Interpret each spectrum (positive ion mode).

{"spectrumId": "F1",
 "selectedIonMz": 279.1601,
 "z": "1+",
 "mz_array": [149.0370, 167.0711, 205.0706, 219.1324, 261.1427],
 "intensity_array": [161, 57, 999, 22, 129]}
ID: Ion formula C16H23O4+; adduct and structure open. A better scan would help confirm this. Some main peaks are unassigned, so the spectrum may be mixed. tR 12.9 min.

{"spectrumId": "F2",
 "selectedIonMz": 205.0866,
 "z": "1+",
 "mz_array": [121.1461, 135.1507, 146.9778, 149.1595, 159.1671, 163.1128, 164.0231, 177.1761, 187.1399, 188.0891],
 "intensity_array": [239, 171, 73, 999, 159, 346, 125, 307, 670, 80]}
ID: Ion formula probably C12H13O3+. A better scan would help confirm this. Some main peaks are unassigned, so the spectrum may be mixed. tR 13.0 min.

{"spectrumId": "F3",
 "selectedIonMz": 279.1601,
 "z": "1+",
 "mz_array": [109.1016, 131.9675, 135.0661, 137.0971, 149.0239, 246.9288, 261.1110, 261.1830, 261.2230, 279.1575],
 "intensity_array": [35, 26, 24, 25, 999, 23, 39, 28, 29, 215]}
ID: [M+H]+ of C16H22O4; a weak lead is Dibutyl phthalate, CCCCOC(=O)c1ccccc1C(=O)OCCCC or something close to it. Confidence 0.51. tR 12.9 min.
Possible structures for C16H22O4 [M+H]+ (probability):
Dibutyl phthalate, CCCCOC(=O)c1ccccc1C(=O)OCCCC (0.51)
Diisobutyl phthalate, CC(C)COC(=O)c1ccccc1C(=O)OCC(C)C (0.07)
MEHP, CCCCC(CC)COC(=O)c1ccccc1C(=O)O (0.05)
other (0.37)
Peak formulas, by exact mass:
149.0239 C8H5O3+
279.1575 C16H23O4+ precursor

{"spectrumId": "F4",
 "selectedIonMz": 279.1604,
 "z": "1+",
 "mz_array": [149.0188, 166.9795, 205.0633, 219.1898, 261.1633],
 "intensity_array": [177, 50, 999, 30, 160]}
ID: Ion formula C16H23O4+; adduct and structure open. A better scan would help confirm this. Some main peaks are unassigned, so the spectrum may be mixed. tR 13.1 min.

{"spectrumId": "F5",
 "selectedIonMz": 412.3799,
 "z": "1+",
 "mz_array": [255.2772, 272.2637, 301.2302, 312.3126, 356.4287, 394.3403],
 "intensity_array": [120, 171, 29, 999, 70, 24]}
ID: Ion formula C25H50NO3+; adduct and structure open. A better scan would help confirm this. tR 12.7 min.

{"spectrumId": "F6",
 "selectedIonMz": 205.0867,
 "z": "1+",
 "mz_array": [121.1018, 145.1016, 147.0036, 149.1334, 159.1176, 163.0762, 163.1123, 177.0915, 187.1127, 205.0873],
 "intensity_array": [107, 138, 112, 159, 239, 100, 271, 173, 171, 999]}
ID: Ion formula probably C12H13O3+. A better scan would help confirm this. tR 12.8 min.

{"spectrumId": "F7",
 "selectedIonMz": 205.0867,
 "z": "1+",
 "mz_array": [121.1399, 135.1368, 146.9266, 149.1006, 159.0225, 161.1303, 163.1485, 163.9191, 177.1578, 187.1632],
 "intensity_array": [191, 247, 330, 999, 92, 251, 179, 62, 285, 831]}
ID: Ion formula probably C12H13O3+. A better scan would help confirm this. Some main peaks are unassigned, so the spectrum may be mixed. tR 12.8 min.

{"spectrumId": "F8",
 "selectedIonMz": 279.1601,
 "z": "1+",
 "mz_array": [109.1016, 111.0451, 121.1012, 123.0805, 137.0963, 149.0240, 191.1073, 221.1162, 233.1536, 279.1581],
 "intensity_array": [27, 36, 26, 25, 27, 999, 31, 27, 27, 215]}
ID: [M+H]+ of C16H22O4; a weak lead is Dibutyl phthalate, CCCCOC(=O)c1ccccc1C(=O)OCCCC or something close to it. Class: Benzene and substituted derivatives. Confidence 0.51. tR 12.7 min.
Possible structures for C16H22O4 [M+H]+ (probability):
Dibutyl phthalate, CCCCOC(=O)c1ccccc1C(=O)OCCCC (0.51)
Diisobutyl phthalate, CC(C)COC(=O)c1ccccc1C(=O)OCC(C)C (0.07)
MEHP, CCCCC(CC)COC(=O)c1ccccc1C(=O)O (0.05)
other (0.37)
Peak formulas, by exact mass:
149.0240 C8H5O3+
279.1581 C16H23O4+ precursor

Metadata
MS platform: LTQ Velos ETD
Run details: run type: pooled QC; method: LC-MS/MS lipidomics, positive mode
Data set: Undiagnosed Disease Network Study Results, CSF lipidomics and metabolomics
